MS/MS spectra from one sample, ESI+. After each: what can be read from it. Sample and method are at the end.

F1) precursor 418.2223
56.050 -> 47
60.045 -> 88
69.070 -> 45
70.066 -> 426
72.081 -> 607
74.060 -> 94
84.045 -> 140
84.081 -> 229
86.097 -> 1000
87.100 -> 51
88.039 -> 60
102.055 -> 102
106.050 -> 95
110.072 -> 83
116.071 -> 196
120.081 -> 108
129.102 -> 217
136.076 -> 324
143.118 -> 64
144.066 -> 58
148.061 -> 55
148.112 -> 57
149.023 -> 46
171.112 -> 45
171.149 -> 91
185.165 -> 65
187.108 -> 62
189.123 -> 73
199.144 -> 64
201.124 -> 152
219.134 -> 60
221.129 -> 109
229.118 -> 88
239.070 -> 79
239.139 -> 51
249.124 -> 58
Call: By mass alone: 148.112 C10H14N+, 144.066 C6H10NO3+, 120.081 C8H10N+, 116.071 C5H10NO2+, 106.050 C3H8NO3+, 102.055 C4H8NO2+, 88.039 C3H6NO2+, 86.097 C5H12N+, 84.081 C5H10N+, 84.045 C4H6NO+, 74.060 C3H8NO+, 72.081 C4H10N+, 70.066 C4H8N+, 60.045 C2H6NO+. Commonly read as 86.097 (leucine or isoleucine immonium), 84.081 (lysine or pipecolate immonium), 70.066 (proline immonium), though other structures fit. tR 1.7 min.

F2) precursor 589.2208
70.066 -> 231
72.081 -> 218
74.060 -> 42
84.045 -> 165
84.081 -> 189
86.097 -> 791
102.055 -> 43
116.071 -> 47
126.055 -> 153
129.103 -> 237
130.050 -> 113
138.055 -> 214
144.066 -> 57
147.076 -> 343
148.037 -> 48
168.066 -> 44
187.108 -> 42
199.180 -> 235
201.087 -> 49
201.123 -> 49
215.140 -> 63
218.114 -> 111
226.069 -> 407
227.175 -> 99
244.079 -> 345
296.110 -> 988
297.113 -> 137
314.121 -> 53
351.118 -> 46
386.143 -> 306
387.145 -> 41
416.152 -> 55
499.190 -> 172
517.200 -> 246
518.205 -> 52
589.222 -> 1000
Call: Mass differences fit C8H13NO5 to 386.143. By mass alone: 147.076 C5H11N2O3+, 144.066 C6H10NO3+, 130.050 C5H8NO3+, 129.103 C6H13N2O+, 86.097 C5H12N+, 84.081 C5H10N+, 84.045 C4H6NO+, 72.081 C4H10N+, 70.066 C4H8N+. Commonly read as 86.097 (leucine or isoleucine immonium), 84.081 (lysine or pipecolate immonium), 84.045 (glutamate or glutamine fragment), though other structures fit. tR 1.6 min.

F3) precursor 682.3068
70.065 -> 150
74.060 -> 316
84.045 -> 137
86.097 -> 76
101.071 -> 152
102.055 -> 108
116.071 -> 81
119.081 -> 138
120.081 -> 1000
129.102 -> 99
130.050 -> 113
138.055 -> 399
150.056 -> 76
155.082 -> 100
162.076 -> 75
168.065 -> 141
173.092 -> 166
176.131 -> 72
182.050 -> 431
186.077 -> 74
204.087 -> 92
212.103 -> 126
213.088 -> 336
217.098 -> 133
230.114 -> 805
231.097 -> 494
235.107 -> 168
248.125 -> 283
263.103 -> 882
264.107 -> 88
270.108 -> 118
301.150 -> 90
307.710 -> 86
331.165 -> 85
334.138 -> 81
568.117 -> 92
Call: By mass alone: 173.092 C7H13N2O3+, 130.050 C5H8NO3+, 120.081 C8H10N+, 119.081 C4H11N2O2+, 116.071 C5H10NO2+, 102.055 C4H8NO2+, 101.071 C4H9N2O+, 86.097 C5H12N+, 84.045 C4H6NO+, 74.060 C3H8NO+, 70.065 C4H8N+. Commonly read as 120.081 (phenylalanine immonium), 70.065 (proline immonium), though other structures fit. tR 1.6 min.

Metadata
Organism or sample type: Mus musculus
MS platform: Q Exactive
Run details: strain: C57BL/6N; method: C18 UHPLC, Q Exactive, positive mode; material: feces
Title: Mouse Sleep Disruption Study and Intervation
